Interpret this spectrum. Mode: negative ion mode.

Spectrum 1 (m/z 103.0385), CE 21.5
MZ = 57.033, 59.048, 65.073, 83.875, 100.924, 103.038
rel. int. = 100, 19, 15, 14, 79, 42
Losses from the precursor: CH2O2 to 57.033. No formula scored well. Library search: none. The spectrum may be mixed. Retention 460 s.

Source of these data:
Organism or sample type: Solanum lycopersicum
MS platform: Thermo Q Exactive Plus Orbitrap
Preparation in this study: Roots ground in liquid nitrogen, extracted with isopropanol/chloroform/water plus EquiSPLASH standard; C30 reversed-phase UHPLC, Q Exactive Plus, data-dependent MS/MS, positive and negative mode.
Method: C30 reversed phase, negative mode
Material: roots
Extract: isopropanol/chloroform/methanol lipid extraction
Strain: Moneymaker
Treatment: control (no waterlogging)
Project: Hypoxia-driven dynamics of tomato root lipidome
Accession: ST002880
